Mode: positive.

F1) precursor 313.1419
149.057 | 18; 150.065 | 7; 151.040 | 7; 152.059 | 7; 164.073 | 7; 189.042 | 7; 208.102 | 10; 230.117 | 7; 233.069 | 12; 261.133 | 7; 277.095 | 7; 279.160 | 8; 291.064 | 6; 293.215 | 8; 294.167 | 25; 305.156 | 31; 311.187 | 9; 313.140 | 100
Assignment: Tentative composition C19H21O4+. A better scan would help confirm this. Retention time: 2.8 min.

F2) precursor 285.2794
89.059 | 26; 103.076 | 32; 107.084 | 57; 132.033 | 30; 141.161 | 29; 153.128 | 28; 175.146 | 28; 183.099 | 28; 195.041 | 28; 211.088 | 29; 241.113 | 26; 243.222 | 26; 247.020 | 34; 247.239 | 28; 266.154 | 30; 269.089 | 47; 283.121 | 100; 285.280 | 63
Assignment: Tentative composition C18H37O2+. A better scan would help confirm this. Retention time: 3.0 min.

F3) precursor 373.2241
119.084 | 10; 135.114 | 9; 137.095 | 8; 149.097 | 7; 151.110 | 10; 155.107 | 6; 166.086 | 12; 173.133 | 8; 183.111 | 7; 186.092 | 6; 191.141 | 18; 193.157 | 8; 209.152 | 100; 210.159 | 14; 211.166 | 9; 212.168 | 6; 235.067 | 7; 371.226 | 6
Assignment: Main product ions: 209.152 C13H21O2+, 191.141 C13H19O+. Tentative composition C19H33O7+. Retention time: 3.0 min.

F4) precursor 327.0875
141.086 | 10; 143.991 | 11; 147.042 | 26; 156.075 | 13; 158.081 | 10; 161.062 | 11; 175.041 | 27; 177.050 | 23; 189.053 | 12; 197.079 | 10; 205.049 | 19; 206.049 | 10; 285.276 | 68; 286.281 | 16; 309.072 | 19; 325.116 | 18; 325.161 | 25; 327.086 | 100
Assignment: Tentative composition C18H15O6+. A better scan would help confirm this. Much of the strong signal is not assigned to this ion. Retention time: 2.6 min.

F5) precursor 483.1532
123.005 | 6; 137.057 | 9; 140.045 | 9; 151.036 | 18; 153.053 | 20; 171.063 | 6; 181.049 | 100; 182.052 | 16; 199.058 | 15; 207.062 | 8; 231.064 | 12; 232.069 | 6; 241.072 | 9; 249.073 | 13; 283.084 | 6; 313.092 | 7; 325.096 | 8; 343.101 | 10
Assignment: Tentative composition C22H27O12+. Another ion of the same compound would help confirm this. Retention time: 2.8 min.

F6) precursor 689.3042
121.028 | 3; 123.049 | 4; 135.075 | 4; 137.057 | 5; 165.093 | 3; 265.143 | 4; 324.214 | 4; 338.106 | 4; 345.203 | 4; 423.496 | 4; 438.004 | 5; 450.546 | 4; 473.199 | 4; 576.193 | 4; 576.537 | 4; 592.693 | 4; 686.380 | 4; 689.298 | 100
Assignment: Tentative composition C30H50NaO16+. Another ion of the same compound would help confirm this. Retention time: 4.1 min.

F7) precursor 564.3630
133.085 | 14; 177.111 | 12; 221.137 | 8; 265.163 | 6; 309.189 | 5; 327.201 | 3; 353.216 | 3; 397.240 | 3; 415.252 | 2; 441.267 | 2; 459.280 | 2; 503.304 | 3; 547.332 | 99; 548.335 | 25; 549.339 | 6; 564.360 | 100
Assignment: Fragment formulas: 547.332 C24H51O13+, 133.085 C6H13O3+. [M+NH4]+ of C24H50O13, probably dodecaethylene glycol, OCCOCCOCCOCCOCCOCCOCCOCCOCCOCCOCCOCCO. Retention time: 2.8 min.
Possible structures for C24H50O13 [M+NH4]+ (probability): 0.81 dodecaethylene glycol, OCCOCCOCCOCCOCCOCCOCCOCCOCCOCCOCCOCCO | 0.19 none of these

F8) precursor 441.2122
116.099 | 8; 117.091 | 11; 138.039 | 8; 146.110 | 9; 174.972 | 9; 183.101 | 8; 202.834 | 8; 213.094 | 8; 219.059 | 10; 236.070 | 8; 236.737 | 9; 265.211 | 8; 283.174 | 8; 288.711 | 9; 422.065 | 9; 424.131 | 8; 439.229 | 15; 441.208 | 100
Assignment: Tentative composition C20H34NaO9+. Another ion of the same compound would help confirm this. Retention time: 4.1 min.

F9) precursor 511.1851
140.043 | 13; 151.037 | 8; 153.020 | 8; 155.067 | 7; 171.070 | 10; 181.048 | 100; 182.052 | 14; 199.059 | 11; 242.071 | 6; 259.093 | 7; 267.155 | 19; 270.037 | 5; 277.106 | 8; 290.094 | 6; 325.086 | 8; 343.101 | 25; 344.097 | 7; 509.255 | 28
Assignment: Tentative composition C24H31O12+. A better scan would help confirm this. Retention time: 2.9 min.

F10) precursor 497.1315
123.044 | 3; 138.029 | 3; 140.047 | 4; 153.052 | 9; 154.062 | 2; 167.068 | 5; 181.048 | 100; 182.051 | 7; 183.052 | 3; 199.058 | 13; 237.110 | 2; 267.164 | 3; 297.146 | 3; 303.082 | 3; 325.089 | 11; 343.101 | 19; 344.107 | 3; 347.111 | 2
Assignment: C22H25O13+; most likely C22H24O13 as [M+H]+. No structure assigned. Retention time: 2.9 min.
Possible structures for C22H24O13 [M+H]+ (probability): 0.24 COc1cc(C(=O)OCC2OC(Oc3ccc(O)c(C(=O)O)c3)C(O)C(O)C2O)cc(OC)c1O | 0.76 none of these

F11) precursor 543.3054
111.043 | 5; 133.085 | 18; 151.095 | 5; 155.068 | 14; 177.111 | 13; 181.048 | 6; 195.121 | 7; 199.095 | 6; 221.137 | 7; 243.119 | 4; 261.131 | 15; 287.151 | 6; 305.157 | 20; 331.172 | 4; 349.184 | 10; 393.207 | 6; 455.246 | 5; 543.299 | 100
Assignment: Tentative composition C24H47O13+. Retention time: 2.7 min.
Possible structures for C24H46O13 [M+H]+ (probability): 0.12 O=C(O)CCCCC(=O)OCCOCCOCCOCCOCCOCCOCCOCCOCCO | 0.07 O=C(CCCCC(=O)OCCOCCOCCOCCOCCO)OCCOCCOCCOCCO (in silico) | 0.81 none of these

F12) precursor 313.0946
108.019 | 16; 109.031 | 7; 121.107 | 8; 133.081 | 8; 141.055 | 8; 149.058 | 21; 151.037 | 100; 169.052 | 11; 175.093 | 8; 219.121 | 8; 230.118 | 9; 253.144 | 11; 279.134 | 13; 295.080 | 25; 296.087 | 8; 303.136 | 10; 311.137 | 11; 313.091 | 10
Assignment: Tentative composition C14H17O8+. A better scan would help confirm this. Retention time: 2.8 min.

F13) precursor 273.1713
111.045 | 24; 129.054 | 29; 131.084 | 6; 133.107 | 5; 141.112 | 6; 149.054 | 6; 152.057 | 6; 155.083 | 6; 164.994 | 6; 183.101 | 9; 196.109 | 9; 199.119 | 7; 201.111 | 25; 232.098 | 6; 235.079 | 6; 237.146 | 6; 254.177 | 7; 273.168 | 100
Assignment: Tentative composition C14H25O5+. A better scan would help confirm this. Retention time: 3.4 min.

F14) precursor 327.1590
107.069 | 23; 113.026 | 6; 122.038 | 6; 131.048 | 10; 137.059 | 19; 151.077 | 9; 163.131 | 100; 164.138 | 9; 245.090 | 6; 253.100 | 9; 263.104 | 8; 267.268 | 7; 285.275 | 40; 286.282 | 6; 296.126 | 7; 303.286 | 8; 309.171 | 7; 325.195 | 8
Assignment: Tentative composition C20H23O4+. Retention time: 3.0 min.

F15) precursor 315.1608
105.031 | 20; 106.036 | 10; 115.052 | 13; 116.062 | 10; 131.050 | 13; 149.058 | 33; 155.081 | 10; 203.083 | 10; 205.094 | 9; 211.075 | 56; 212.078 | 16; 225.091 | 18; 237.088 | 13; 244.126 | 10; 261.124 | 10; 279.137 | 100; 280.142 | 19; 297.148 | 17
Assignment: Tentative composition C19H23O4+. Retention time: 2.7 min.

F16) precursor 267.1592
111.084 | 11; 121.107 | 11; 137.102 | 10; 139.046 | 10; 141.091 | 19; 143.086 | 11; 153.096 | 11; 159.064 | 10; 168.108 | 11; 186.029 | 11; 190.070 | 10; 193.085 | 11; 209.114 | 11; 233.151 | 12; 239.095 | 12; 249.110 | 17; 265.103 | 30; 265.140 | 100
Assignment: Tentative composition C15H23O4+. A better scan would help confirm this. Retention time: 2.8 min.

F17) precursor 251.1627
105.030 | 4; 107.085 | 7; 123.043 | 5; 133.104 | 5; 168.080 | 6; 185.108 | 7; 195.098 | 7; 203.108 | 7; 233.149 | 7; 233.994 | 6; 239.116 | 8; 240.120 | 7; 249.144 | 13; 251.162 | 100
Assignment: Tentative composition C15H23O3+. A better scan would help confirm this. Retention time: 3.9 min.

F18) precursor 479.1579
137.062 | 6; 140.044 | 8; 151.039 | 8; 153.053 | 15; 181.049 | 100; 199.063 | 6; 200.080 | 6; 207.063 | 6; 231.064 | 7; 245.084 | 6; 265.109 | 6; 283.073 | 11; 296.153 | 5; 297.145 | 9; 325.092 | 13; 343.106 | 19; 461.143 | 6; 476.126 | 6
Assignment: Tentative composition C23H27O11+. Retention time: 2.8 min.

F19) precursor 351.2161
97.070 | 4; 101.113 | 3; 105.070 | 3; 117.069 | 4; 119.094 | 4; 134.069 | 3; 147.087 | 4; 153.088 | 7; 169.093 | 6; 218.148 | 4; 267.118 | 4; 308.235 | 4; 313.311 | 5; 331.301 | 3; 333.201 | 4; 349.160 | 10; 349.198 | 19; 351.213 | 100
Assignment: Tentative composition C18H32NaO5+. Another ion of the same compound would help confirm this. Retention time: 3.7 min.

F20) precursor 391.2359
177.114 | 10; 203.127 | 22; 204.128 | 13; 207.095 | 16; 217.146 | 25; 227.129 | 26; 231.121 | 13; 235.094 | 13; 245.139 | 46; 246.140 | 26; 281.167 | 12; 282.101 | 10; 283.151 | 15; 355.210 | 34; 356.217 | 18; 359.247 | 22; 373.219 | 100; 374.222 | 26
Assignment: Tentative composition C19H35O8+. Retention time: 3.9 min.

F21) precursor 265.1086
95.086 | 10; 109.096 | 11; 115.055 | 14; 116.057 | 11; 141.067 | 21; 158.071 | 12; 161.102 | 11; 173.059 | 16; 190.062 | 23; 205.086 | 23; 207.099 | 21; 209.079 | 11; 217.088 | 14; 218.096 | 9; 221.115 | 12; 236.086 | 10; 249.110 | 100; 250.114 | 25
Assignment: Tentative composition C14H17O5+. A better scan would help confirm this. Retention time: 2.7 min.

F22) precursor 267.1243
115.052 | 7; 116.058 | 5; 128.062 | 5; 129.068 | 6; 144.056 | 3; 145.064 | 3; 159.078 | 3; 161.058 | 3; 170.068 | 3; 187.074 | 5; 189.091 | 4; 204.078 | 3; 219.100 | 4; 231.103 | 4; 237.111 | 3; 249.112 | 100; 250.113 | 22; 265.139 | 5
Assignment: Tentative composition C14H19O5+. A better scan would help confirm this. Retention time: 2.7 min.

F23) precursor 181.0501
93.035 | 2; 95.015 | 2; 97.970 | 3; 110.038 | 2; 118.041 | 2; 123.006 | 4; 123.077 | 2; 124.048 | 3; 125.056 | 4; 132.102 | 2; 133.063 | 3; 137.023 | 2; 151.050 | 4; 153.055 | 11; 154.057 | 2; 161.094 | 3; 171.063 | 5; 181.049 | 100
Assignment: Assigned ions: 153.055 C8H9O3+, 137.023 C7H5O3+, 93.035 C6H5O+. Composition C9H9O4+; not identified further. Retention time: 2.8 min.

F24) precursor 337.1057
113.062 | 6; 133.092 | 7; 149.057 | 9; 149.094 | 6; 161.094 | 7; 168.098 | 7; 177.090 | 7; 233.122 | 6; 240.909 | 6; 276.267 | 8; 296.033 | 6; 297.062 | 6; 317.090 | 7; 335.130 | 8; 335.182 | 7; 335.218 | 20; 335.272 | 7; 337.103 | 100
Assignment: Tentative composition C18H18NaO5+. Another ion of the same compound would help confirm this. Retention time: 4.2 min.

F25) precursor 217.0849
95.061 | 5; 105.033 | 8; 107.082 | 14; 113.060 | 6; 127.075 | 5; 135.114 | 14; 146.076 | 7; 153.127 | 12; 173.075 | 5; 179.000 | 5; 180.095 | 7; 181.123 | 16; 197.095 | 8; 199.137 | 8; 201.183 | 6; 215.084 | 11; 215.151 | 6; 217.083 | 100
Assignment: Tentative composition C11H14NaO3+. Another ion of the same compound would help confirm this. Retention time: 3.9 min.

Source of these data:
Source: Homo sapiens
MS platform: maXis
Material: skin swab
Data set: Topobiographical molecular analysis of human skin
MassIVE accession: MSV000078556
